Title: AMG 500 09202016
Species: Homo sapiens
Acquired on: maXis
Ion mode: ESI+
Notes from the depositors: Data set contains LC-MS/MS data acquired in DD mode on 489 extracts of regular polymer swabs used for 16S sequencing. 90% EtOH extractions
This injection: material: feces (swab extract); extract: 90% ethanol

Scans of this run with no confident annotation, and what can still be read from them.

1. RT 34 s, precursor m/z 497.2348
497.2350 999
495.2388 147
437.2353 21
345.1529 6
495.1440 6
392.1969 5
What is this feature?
Ion formula probably C20H42KO11+. This ion alone may not settle the call.

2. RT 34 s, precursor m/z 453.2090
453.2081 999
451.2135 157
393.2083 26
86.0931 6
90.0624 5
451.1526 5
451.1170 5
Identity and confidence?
Ion formula probably C18H38KO10+. This ion alone may not settle the call.

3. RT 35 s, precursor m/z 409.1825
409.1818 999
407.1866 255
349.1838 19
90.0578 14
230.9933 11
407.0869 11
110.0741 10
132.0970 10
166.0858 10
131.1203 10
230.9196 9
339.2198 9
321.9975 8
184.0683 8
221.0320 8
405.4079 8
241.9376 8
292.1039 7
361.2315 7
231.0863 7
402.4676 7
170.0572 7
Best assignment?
Ion formula probably C16H34KO9+. This ion alone may not settle the call.

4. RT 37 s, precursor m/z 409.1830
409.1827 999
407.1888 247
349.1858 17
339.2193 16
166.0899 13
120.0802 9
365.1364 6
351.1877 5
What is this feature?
Ion formula probably C16H34KO9+. This ion alone may not settle the call.

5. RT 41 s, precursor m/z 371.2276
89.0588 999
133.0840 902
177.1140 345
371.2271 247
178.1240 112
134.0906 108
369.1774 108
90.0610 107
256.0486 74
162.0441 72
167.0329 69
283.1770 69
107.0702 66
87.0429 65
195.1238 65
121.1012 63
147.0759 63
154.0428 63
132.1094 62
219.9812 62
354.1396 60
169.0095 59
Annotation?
Ion formula C16H35O9+; adduct and structure open. A better scan would help confirm this. Much of the strong signal is not assigned to this ion.

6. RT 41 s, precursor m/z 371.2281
89.0594 999 [C4H9O2+]
133.0857 869 [C6H13O3+]
371.2281 331 [C16H35O9+ precursor]
177.1142 306
134.0896 165
90.0602 118
152.0835 104
169.0877 97
130.0482 94
283.1739 76 [C12H27O7+]
182.0821 71
239.1547 71
348.1584 71
327.2058 68
348.2010 62
233.2305 61
132.0647 60
221.1334 58
303.1003 58
369.1765 58
165.0743 57 [C6H13O5+]
107.0695 55 [C4H11O3+]
Best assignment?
Ion formula C16H35O9+; adduct and structure open. A better scan would help confirm this. Confidence 0.97.

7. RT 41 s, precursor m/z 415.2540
133.0862 999 [C6H13O3+ (piece *CCOCCOCCO)]
89.0586 786 [C4H9O2+ (piece *CCOCCO)]
177.1126 408
415.2542 197 [C18H39O10+ precursor]
371.2304 90
131.0683 87
134.0886 84
283.1713 79
132.0941 62
413.2571 56
229.1109 50
327.2181 50
170.0373 47
413.1984 47
127.0838 46
80.0549 42
290.1017 41
304.0732 41
413.3583 41
239.0218 40
297.1578 40
234.0089 39
Which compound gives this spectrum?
[M+H]+ of C18H38O10, probably Nonaethylene glycol, OCCOCCOCCOCCOCCOCCOCCOCCOCCO. Likely class: Organooxygen compounds. A better scan would help confirm this. Confidence 0.85.
Structure candidates for C18H38O10 [M+H]+, most likely first: Nonaethylene glycol, OCCOCCOCCOCCOCCOCCOCCOCCOCCO (0.85); other (0.15)

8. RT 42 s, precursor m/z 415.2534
89.0586 999 [C4H9O2+ (piece *CCOCCO)]
133.0850 851 [C6H13O3+ (piece *CCOCCOCCO)]
177.1121 375 [C8H17O4+ (piece *CCOCCOCCOCCO)]
415.2545 167 [C18H39O10+ precursor]
87.0438 101 [C4H7O2+]
283.1734 76 [C12H27O7+ (piece *OCCOCCOCCOCCOCCOCCO)]
221.1407 64
371.2265 53 [C16H35O9+]
134.0878 51
175.0896 46
151.0966 36
239.1555 32
107.0670 32
117.0917 26
118.0867 26
219.1240 24
327.2006 22
215.1431 22
341.1185 20
Which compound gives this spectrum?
[M+H]+ of C18H38O10, probably Nonaethylene glycol, OCCOCCOCCOCCOCCOCCOCCOCCOCCO. Likely class: Organooxygen compounds. Confidence 0.83.
Structure candidates for C18H38O10 [M+H]+, most likely first: Nonaethylene glycol, OCCOCCOCCOCCOCCOCCOCCOCCOCCO (0.83); other (0.17)

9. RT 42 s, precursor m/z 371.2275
89.0592 999 [C4H9O2+]
133.0856 603 [C6H13O3+]
177.1132 298
371.2220 189 [C16H35O9+ precursor]
87.0439 69 [C4H7O2+]
369.1843 66
147.0656 59
178.1154 50
223.1124 44
113.1327 43 [C8H17+]
221.1366 40 [C10H21O5+]
188.0709 38
196.1285 37
203.0245 35
327.1894 34
239.1449 32
90.0624 30
223.0411 30
131.0710 30
348.6690 29
106.8888 29
209.9763 29
What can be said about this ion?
Ion formula C16H35O9+; adduct and structure open. A better scan would help confirm this. Confidence 0.97.

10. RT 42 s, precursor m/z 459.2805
133.0849 999 [C6H13O3+ (piece *CCOCCOCCO)]
89.0589 726 [C4H9O2+ (piece *CCOCCO)]
177.1099 220
327.2002 218 [C14H31O8+ (piece *OCCOCCOCCOCCOCCOCCOCCO)]
459.2787 166 [C20H43O11+ precursor]
221.1380 144 [C10H21O5+ (piece *CCOCCOCCOCCOCCO)]
134.0885 112
87.0427 86 [C4H7O2+]
178.1146 81
86.0958 73
371.2304 67
415.2579 61
456.2109 54
242.0960 44
112.0163 43
283.1829 41
393.1956 41
215.1419 40
124.0802 38
257.9216 36
107.0690 36
90.0609 35
Best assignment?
[M+H]+ of C20H42O11, probably decaethylene glycol, OCCOCCOCCOCCOCCOCCOCCOCCOCCOCCO. Likely class: Organooxygen compounds. A better scan would help confirm this. Confidence 0.79.
Structure candidates for C20H42O11 [M+H]+, most likely first: decaethylene glycol, OCCOCCOCCOCCOCCOCCOCCOCCOCCOCCO (0.79); other (0.21)

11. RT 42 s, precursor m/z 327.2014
89.0590 999 [C4H9O2+]
133.0855 823 [C6H13O3+]
177.1120 420 [C8H17O4+]
327.2046 250
285.2756 167
310.1247 161
221.1362 160
145.0588 127
95.0831 118
303.2853 113
292.1070 96
325.1488 84
107.0659 77
133.9660 77
91.0559 74
163.0969 71
209.0995 71
215.1459 71
231.1488 71
234.0315 71
205.1041 66
117.0596 65
What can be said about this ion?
Ion formula probably C14H31O8+. May be an in-source fragment. Confidence 0.88.

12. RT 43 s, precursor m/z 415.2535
133.0851 999 [C6H13O3+ (piece *CCOCCOCCO)]
89.0590 801 [C4H9O2+ (piece *CCOCCO)]
177.1110 380 [C8H17O4+ (piece *CCOCCOCCOCCO)]
90.0614 162
415.2538 118 [C18H39O10+ precursor]
221.1365 84 [C10H21O5+ (piece *CCOCCOCCOCCOCCO)]
178.1137 74
239.1521 68
372.2282 68
413.2066 60
121.0506 55
187.1081 55
313.2043 53
81.0690 52 [C6H9+]
205.1435 48
233.2360 46
188.0902 43
394.9957 42
205.0487 41
347.9626 41
84.9604 40
261.0381 38
What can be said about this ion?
[M+H]+ of C18H38O10, probably Nonaethylene glycol, OCCOCCOCCOCCOCCOCCOCCOCCOCCO. Likely class: Organooxygen compounds. A better scan would help confirm this. Confidence 0.90.
Structure candidates for C18H38O10 [M+H]+, most likely first: Nonaethylene glycol, OCCOCCOCCOCCOCCOCCOCCOCCOCCO (0.90); other (0.10)

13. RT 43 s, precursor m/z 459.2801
89.0586 999 [C4H9O2+]
133.0849 698 [C6H13O3+]
177.1120 335 [C8H17O4+]
459.2772 139 [C20H43O11+ precursor]
175.0939 77
134.0907 71
327.2029 68
283.1709 66
415.2554 64
132.1031 57
87.0427 54 [C4H7O2+]
107.0700 52 [C4H11O3+]
118.0880 48
457.2176 46
341.1742 45
195.1263 44
212.1054 43
371.2251 40 [C16H35O9+]
107.0878 38
221.1400 38
457.7361 36
211.1165 35
Identity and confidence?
[M+H]+ of C20H42O11; best candidate, uncertain: decaethylene glycol, OCCOCCOCCOCCOCCOCCOCCOCCOCCOCCO. A better scan would help confirm this. Confidence 0.59.
Structure candidates for C20H42O11 [M+H]+, most likely first: decaethylene glycol, OCCOCCOCCOCCOCCOCCOCCOCCOCCOCCO (0.59); other (0.41)

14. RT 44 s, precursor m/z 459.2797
89.0585 999 [C4H9O2+ (piece *CCOCCO)]
133.0854 933 [C6H13O3+ (piece *CCOCCOCCO)]
177.1124 425
459.2816 89 [C20H43O11+ precursor]
221.1368 80 [C10H21O5+ (piece *CCOCCOCCOCCOCCO)]
327.2003 80 [C14H31O8+ (piece *OCCOCCOCCOCCOCCOCCOCCO)]
371.2251 78 [C16H35O9+ (piece *OCCOCCOCCOCCOCCOCCOCCOCCO)]
222.1407 52
456.2061 47
134.0893 45
175.0943 42
86.0965 41
87.0437 40
90.0637 37
415.2605 36
457.2016 34
131.0667 32
178.1156 29
231.0909 28
283.1603 28
307.0471 28
198.0709 27
What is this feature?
[M+H]+ of C20H42O11, probably decaethylene glycol, OCCOCCOCCOCCOCCOCCOCCOCCOCCOCCO. Likely class: Organooxygen compounds. A better scan would help confirm this. Confidence 0.79.
Structure candidates for C20H42O11 [M+H]+, most likely first: decaethylene glycol, OCCOCCOCCOCCOCCOCCOCCOCCOCCOCCO (0.79); other (0.21)

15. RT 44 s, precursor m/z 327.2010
89.0583 999 [C4H9O2+]
327.1970 330 [C14H31O8+ precursor]
133.0847 302 [C6H13O3+]
86.0934 220
177.1124 170
283.1694 152
145.0486 145 [C6H9O4+]
87.0426 131
285.2759 120
134.0865 97
119.0855 86 [C9H11+]
325.1444 81
132.1006 78
207.1206 76
296.1541 70
209.9965 68
193.0564 66
265.1671 65
308.0012 61
179.0782 60
191.0158 60
305.9963 60
Best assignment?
Ion formula probably C14H31O8+. Likely class: Organooxygen compounds. May be an in-source fragment. Confidence 0.89.

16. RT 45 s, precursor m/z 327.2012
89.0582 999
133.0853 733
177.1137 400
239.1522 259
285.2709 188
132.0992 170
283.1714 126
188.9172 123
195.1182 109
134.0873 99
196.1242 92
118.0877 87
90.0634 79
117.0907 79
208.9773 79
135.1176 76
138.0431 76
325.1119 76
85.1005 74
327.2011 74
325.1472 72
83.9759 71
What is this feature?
Ion formula probably C14H31O8+. May be an in-source fragment. Much of the strong signal is not assigned to this ion.

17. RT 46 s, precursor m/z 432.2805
133.0846 999 [C6H13O3+]
89.0584 765 [C4H9O2+]
415.2560 698
177.1131 689 [C11H15NO+•]
221.1303 155 [C17H17+]
416.2542 151
265.1641 141
432.2747 122 [C18H42NO10+ precursor]
385.2038 107
371.2285 105
205.0201 88
178.1147 85
134.0909 81
147.0395 74
393.6684 71
131.0703 65 [C6H11O3+]
130.0606 57
327.2165 57
105.0414 52
365.1675 52
146.1181 49
401.1481 49
Which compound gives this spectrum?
Ion formula probably C18H42NO10+. A better scan would help confirm this. Confidence 0.79.

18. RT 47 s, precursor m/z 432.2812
415.2541 999
133.0847 924 [C6H13O3+]
177.1119 679 [C8H17O4+]
89.0590 587 [C4H9O2+]
416.2560 259
432.2853 148
221.1399 142 [C13H19NO2+•]
131.0687 123 [C6H11O3+]
371.2253 118 [C16H35O9+]
87.0427 69 [C4H7O2+]
231.0806 67
159.0953 60
120.0837 58
219.1283 53
130.0846 50 [C6H12NO2+]
429.7260 50
227.1131 49
209.0766 46
317.2172 46
423.0365 46
198.1111 45 [C10H16NO3+]
309.1772 45
Best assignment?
Ion formula probably C18H42NO10+. A better scan would help confirm this. Confidence 0.71.

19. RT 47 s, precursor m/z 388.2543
89.0580 999
371.2261 863 [C16H35O9+]
133.0849 803 [C6H13O3+]
134.0866 338
177.1123 272
120.0797 136
161.1345 129
372.2354 118
327.1995 109 [C14H31O8+]
215.1467 93
216.9821 82
317.0933 78
129.0643 74
276.0369 74
221.1036 73
225.1494 73
272.1405 73
363.2375 73
147.0289 71 [C5H7O5+]
150.9764 71
191.1716 71
201.0780 67
Best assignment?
Ion formula probably C16H38NO9+. A better scan would help confirm this. Confidence 0.79.

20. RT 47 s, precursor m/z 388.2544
133.0843 999 [C6H13O3+ (piece *CCOCCOCCO)]
371.2303 378
89.0594 347 [C4H9O2+ (piece *CCOCCO)]
177.1088 159
372.2287 112
327.2018 108
283.1731 100 [C12H27O7+ (piece *OCCOCCOCCOCCOCCOCCO)]
90.0640 96
195.1244 95
87.0429 92 [C4H7O2+]
283.2626 83
128.0698 73
221.1311 72
103.0360 68
178.1135 63
345.1558 59
386.3496 59
340.9796 57
149.0269 56
218.9468 56
255.0901 55
315.1877 55
Best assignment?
[M+NH4]+ of C16H34O9, probably Octaethylene glycol, OCCOCCOCCOCCOCCOCCOCCOCCO. A better scan would help confirm this. Confidence 0.78.
Structure candidates for C16H34O9 [M+NH4]+, most likely first: Octaethylene glycol, OCCOCCOCCOCCOCCOCCOCCOCCO (0.78); other (0.22)

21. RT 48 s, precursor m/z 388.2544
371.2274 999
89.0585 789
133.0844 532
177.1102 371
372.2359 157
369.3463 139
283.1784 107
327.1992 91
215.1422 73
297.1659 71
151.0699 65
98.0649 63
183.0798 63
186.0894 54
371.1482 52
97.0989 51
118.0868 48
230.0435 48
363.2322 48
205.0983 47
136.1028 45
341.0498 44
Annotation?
Ion formula probably C16H38NO9+. A better scan would help confirm this.

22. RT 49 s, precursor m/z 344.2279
327.2003 999 [C14H31O8+]
133.0834 856
89.0583 846 [C4H9O2+]
177.1112 283 [C8H17O4+]
328.2028 171
116.0672 154
283.1850 147
344.2285 116 [C14H34NO8+ precursor]
79.0535 100 [C6H7+]
221.1391 94
297.1633 94
160.0860 84
228.1331 84
232.0208 84
136.9753 82
253.1164 82
255.1475 82
239.1023 76
263.9057 74
197.0740 73
324.0080 73
99.0580 69
What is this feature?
[M+NH4]+ of C14H30O8; best candidate, uncertain: heptaethylene glycol, OCCOCCOCCOCCOCCOCCOCCO. A better scan would help confirm this. Confidence 0.52.
Structure candidates for C14H30O8 [M+NH4]+, most likely first: heptaethylene glycol, OCCOCCOCCOCCOCCOCCOCCO (0.52); other (0.48)
